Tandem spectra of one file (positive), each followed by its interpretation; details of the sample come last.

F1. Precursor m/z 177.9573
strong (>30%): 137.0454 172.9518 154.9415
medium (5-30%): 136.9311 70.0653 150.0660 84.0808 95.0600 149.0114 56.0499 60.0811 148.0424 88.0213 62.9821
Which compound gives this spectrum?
No annotation. Eluted at 0.3 min.

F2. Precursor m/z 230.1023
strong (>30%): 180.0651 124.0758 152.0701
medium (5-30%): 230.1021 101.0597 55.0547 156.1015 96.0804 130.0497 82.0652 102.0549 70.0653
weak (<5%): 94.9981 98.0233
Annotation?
Ion formula probably C10H16NO5+. Confidence 0.66. Eluted at 2.4 min.
Peak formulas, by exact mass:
  55.0547 C4H7+
  70.0653 C4H8N+
  82.0652 C5H8N+
  94.9981 CH3O5+
  96.0804 C6H10N+
  98.0233 C4H4NO2+
  101.0597 C5H9O2+
  102.0549 C4H8NO2+
  124.0758 C7H10NO+
  130.0497 C5H8NO3+
  152.0701 C8H10NO2+
  156.1015 C8H14NO2+
  180.0651 C9H10NO3+
  230.1021 precursor
Possible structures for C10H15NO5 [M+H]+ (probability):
  0.16 COC(=O)C=CC(=O)NC(C(=O)O)C(C)C
  0.84 something else

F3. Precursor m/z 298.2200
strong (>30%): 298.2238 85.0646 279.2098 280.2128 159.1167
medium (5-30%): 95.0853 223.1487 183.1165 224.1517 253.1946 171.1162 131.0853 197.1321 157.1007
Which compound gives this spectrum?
Small ions: 95.0853 C7H11+, 85.0646 C5H9O+. Eluted at 3.6 min.

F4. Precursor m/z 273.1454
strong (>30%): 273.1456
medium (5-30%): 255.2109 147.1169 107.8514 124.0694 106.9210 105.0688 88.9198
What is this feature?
Composition C15H22NaO3+; not identified further. This ion alone may not settle the call. Eluted at 4.6 min.

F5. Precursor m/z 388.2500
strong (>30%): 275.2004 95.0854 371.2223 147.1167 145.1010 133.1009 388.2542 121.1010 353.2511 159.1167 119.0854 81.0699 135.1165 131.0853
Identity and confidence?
Ion formula probably C20H38NO4S+. Confidence 0.79. Eluted at 4.8 min.
Peak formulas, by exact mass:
  81.0699 C6H9+
  95.0854 C7H11+
  119.0854 C9H11+
  121.1010 C9H13+
  131.0853 C10H11+
  133.1009 C10H13+
  135.1165 C10H15+
  145.1010 C11H13+
  147.1167 C11H15+
  159.1167 C12H15+
  275.2004 C18H27O2+
  388.2542 precursor

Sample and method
Source: Rattus norvegicus
Acquired on: Q Exactive
Setting: site MI
Extract: 50% MeOH
Method: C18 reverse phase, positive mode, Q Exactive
Material: cecum
Data set: CMI - SEED - Cecum Metabolomics
Accession: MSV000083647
